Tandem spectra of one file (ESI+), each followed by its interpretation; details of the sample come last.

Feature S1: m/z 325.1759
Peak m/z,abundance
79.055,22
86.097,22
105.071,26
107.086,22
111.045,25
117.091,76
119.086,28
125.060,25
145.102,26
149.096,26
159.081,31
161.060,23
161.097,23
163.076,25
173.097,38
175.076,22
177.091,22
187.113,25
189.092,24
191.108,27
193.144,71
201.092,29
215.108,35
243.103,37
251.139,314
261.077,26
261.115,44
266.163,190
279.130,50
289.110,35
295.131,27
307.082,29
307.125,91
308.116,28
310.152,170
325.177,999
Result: Likely calcium adduct ion: CaC10H29N4O5+. (p = 0.56). It comes off at 212 s.

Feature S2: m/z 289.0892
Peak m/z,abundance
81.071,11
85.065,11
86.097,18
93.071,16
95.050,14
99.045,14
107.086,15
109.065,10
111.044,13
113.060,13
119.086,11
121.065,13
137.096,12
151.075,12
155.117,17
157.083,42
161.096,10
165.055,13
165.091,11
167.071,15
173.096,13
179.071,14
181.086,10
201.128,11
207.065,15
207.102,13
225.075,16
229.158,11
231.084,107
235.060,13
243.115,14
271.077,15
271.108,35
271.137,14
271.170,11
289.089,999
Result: By mass alone: 137.096 C9H13O+, 119.086 C9H11+, 113.060 C6H9O2+, 111.044 C6H7O2+, 109.065 C7H9O+, 107.086 C8H11+, 99.045 C5H7O2+, 95.050 C6H7O+, 93.071 C7H9+, 86.097 C5H12N+, 85.065 C5H9O+, 81.071 C6H9+. It comes off at 159 s.

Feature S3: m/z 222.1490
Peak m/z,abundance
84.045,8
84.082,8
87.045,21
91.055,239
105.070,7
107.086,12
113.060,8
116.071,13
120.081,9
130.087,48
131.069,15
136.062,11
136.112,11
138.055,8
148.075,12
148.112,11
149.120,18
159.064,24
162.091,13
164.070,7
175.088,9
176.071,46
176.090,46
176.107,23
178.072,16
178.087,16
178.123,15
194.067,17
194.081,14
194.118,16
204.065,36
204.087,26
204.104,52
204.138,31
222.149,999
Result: Composition C13H20NO2+; not identified further. This scan alone may not settle the call. (p = 0.97). It comes off at 82 s.
Annotated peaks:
- m/z 222.149 C13H20NO2+ (precursor)
- m/z 194.118 C11H16NO2+ (C2H4 lost)
- m/z 178.123 C11H16NO+ (C2H4O lost)
- m/z 178.087 C10H12NO2+ (C3H8 lost)
- m/z 176.107 C11H14NO+ (C2H6O lost)
- m/z 162.091 C10H12NO+ (C3H8O lost)
- m/z 148.112 C10H14N+ (C3H6O2 lost)
- m/z 148.075 C9H10NO+ (C4H10O lost)
- m/z 136.112 C9H14N+ (C4H6O2 lost)
- m/z 130.087 C6H12NO2+ (C7H8 lost)
- m/z 116.071 C5H10NO2+ (C8H10 lost)
- m/z 107.086 C8H11+ (C5H9NO2 lost)
- m/z 91.055 C7H7+ (C6H13NO2 lost)
- m/z 87.045 C4H7O2+ (C9H13N lost)

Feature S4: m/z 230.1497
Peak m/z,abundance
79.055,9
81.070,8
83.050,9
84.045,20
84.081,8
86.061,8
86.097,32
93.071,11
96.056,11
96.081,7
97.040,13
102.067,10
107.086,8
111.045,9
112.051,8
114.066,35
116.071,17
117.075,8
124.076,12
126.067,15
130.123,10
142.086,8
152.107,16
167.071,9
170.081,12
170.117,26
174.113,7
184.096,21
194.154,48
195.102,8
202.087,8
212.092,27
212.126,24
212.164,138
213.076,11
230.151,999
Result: By mass alone: 170.081 C8H12NO3+, 152.107 C9H14NO+, 142.086 C7H12NO2+, 130.123 C7H16NO+, 126.067 C5H8N3O+, 124.076 C7H10NO+, 116.071 C5H10NO2+, 114.066 C4H8N3O+, 112.051 C4H6N3O+, 111.045 C6H7O2+, 102.067 C3H8N3O+, 97.040 C4H5N2O+, 96.081 C6H10N+, 96.056 C4H6N3+, 93.071 C7H9+, 86.097 C5H12N+, 86.061 C4H8NO+, 84.081 C5H10N+, 84.045 C4H6NO+, 83.050 C5H7O+, 81.070 C6H9+, 79.055 C6H7+. It comes off at 160 s.

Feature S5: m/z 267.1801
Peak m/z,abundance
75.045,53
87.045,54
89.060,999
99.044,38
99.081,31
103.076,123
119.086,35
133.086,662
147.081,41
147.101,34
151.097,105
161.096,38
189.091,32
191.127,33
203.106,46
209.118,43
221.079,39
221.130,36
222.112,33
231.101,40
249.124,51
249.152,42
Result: Ion C12H27O6+, likely [M+H]+ of C12H26O6; structure open. (p = 0.89). It comes off at 214 s.
Annotated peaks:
- m/z 151.097 C6H15O4+ (C6H12O2 lost)
- m/z 133.086 C6H13O3+ (C6H14O3 lost)
- m/z 103.076 C5H11O2+ (C7H16O4 lost)
- m/z 89.060 C4H9O2+ (C8H18O4 lost)
- m/z 87.045 C4H7O2+ (C8H20O4 lost)
- m/z 75.045 C3H7O2+ (C9H20O4 lost)

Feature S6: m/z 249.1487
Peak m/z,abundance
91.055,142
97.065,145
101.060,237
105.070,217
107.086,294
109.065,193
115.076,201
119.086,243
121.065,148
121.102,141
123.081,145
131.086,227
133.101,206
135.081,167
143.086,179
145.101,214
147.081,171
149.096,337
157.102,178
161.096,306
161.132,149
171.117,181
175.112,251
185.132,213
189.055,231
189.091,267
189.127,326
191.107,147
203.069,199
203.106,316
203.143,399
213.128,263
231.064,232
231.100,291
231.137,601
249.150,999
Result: Ion C15H21O3+, likely [M+H]+ of C15H20O3; structure open. (p = 0.81). It comes off at 312 s.
Annotated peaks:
- m/z 249.150 C15H21O3+ (precursor)
- m/z 213.128 C15H17O+ (2 H2O lost)
- m/z 203.143 C14H19O+ (CH2O2 lost)
- m/z 191.107 C12H15O2+ (C3H6O lost)
- m/z 189.127 C13H17O+ (C2H4O2 lost)
- m/z 189.091 C12H13O2+ (C3H8O lost)
- m/z 185.132 C14H17+ (CH2O2 + H2O lost)
- m/z 175.112 C12H15O+ (C3H6O2 lost)
- m/z 171.117 C13H15+ (C2H6O3 lost)
- m/z 161.132 C12H17+ (C3H4O3 lost)
- m/z 161.096 C11H13O+ (C4H8O2 lost)
- m/z 157.102 C12H13+ (C3H8O3 lost)
- m/z 149.096 C10H13O+ (C5H8O2 lost)
- m/z 147.081 C10H11O+ (C5H10O2 lost)
- m/z 145.101 C11H13+ (C4H8O3 lost)
- m/z 143.086 C11H11+ (C4H10O3 lost)
- m/z 135.081 C9H11O+ (C6H10O2 lost)
- m/z 133.101 C10H13+ (C5H8O3 lost)
- m/z 131.086 C10H11+ (C5H10O3 lost)
- m/z 123.081 C8H11O+ (C7H10O2 lost)
- m/z 121.102 C9H13+ (C6H8O3 lost)
- m/z 121.065 C8H9O+ (C7H12O2 lost)
- m/z 119.086 C9H11+ (C6H10O3 lost)
- m/z 115.076 C6H11O2+ (C9H10O lost)
- m/z 109.065 C7H9O+ (C8H12O2 lost)
- m/z 107.086 C8H11+ (C7H10O3 lost)
- m/z 105.070 C8H9+ (C7H12O3 lost)
- m/z 101.060 C5H9O2+ (C10H12O lost)
- m/z 97.065 C6H9O+ (C9H12O2 lost)
- m/z 91.055 C7H7+ (C8H14O3 lost)

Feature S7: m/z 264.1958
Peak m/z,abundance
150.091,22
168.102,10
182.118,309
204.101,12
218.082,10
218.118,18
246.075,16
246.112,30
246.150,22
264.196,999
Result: Best ion formula, uncertain: C16H26NO2+. (p = 0.69). It comes off at 221 s.
Annotated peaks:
- m/z 264.196 C16H26NO2+ (precursor)
- m/z 182.118 C10H16NO2+ (C6H10 lost)
- m/z 150.091 C9H12NO+ (C7H14O lost)

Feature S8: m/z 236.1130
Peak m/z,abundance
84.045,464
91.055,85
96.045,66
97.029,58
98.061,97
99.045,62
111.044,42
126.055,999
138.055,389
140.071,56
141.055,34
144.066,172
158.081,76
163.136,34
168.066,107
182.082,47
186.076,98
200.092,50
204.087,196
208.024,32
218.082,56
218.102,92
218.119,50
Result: Likely Methyl 2-acetamido-2-deoxy-glucopyranoside, COC1OC(CO)C(O)C(O)C1NC(C)=O or a close isomer (C9H17NO6, [M+H]+). (p = 0.76). It comes off at 49 s.
Annotated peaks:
- m/z 204.087 C8H14NO5+ (CH4O lost)
- m/z 200.092 C9H14NO4+ (2 H2O lost)
- m/z 186.076 C8H12NO4+ (CH6O2 lost)
- m/z 182.082 C9H12NO3+ (3 H2O lost)
- m/z 168.066 C8H10NO3+ (CH8O3 lost)
- m/z 158.081 C7H12NO3+ (C2H6O3 lost)
- m/z 144.066 C6H10NO3+ (C3H8O3 lost)
- m/z 140.071 C7H10NO2+ (C2H8O4 lost)
- m/z 138.055 C7H8NO2+ (C2H10O4 lost)
- m/z 126.055 C6H8NO2+ (C3H10O4 lost)
- m/z 111.044 C6H7O2+ (C3H11NO4 lost)
- m/z 99.045 C5H7O2+ (C4H11NO4 lost)
- m/z 98.061 C5H8NO+ (C4H10O5 lost)
- m/z 97.029 C5H5O2+ (C4H13NO4 lost)
- m/z 96.045 C5H6NO+ (C4H12O5 lost)
- m/z 91.055 C7H7+ (C2H11NO6 lost)
- m/z 84.045 C4H6NO+ (C5H12O5 lost)

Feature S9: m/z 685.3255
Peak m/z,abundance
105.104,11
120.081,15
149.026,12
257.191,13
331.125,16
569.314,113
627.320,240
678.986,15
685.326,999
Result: By mass alone: 120.081 C8H10N+. It comes off at 295 s.

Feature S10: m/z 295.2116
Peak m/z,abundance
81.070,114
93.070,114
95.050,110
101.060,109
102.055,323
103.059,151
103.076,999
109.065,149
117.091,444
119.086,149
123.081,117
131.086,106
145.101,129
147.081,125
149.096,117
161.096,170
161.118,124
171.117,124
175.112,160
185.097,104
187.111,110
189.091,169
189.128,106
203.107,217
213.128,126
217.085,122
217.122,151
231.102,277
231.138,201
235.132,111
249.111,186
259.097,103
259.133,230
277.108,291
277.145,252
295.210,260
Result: Ion C14H31O6+, likely [M+H]+ of C14H30O6; structure open. It comes off at 290 s.

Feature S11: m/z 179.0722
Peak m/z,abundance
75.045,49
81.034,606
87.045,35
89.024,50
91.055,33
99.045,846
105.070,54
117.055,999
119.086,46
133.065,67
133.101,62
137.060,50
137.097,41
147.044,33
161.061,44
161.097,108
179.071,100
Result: By mass alone: 117.055 C5H9O3+, 105.070 C8H9+, 99.045 C5H7O2+, 81.034 C5H5O+. It comes off at 41 s.

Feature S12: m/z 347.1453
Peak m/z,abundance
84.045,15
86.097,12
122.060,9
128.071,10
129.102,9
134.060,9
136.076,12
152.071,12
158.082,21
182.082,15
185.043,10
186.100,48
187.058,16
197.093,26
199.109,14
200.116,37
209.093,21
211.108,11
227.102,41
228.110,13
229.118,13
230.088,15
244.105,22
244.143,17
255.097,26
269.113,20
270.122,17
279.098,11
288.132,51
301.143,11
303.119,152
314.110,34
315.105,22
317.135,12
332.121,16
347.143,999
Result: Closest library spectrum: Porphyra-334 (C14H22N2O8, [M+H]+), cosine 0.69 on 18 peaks; too weak to name it. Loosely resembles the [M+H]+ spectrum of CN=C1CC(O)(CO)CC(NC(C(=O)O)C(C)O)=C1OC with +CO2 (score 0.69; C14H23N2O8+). Candidate ion formulas, none certain: C14H23N2O8+ (score 0.64, explains 75%). If right, neutral C14H22N2O8, [M+H]+. Assuming C14H23N2O8+: assigned ions: 317.135 C13H21N2O7+, 303.119 C12H19N2O7+, 279.098 C13H15N2O5+, 269.113 C12H17N2O5+, 230.088 C6H16NO8+, 229.118 C10H17N2O4+, 227.102 C10H15N2O4+, 211.108 C10H15N2O3+, 209.093 C10H13N2O3+, 199.109 C9H15N2O3+, 197.093 C9H13N2O3+, 182.082 C9H12NO3+, 158.082 C7H12NO3+, 152.071 C8H10NO2+, 136.076 C8H10NO+, 134.060 C8H8NO+, 129.102 C6H13N2O+, 128.071 C6H10NO2+, 122.060 C7H8NO+, 86.097 C5H12N+, 84.045 C4H6NO+. It comes off at 44 s.

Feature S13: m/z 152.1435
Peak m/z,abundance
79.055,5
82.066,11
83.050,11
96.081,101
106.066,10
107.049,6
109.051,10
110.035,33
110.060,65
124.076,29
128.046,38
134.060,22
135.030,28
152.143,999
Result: Composition C10H18N+; not identified further. It comes off at 52 s.

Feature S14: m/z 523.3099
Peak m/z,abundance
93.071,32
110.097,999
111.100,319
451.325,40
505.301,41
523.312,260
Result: Best ion formula, uncertain: C23H48NaO11+. Another ion of the same compound would help confirm this. Some main peaks are unassigned, so the spectrum may be mixed. It comes off at 341 s.

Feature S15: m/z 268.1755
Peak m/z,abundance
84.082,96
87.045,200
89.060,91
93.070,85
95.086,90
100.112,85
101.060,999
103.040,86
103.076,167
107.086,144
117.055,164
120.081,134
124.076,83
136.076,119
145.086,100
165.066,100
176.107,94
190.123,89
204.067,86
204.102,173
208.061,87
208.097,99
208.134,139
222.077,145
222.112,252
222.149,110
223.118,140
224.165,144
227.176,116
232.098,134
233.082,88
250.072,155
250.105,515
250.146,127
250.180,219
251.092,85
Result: Losses from the precursor: C2H7N to 223.118. By mass alone: 103.076 C5H11O2+, 100.112 C6H14N+, 95.086 C7H11+, 93.070 C7H9+, 89.060 C4H9O2+, 84.082 C5H10N+. It comes off at 165 s.

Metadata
Source given for the study: environmental samples
Acquired on: Q Exactive
Preparation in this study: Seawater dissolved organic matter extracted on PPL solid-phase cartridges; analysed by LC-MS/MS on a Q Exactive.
Setting: coastal survey (SMART)
Extract: PPL solid phase extraction
Material: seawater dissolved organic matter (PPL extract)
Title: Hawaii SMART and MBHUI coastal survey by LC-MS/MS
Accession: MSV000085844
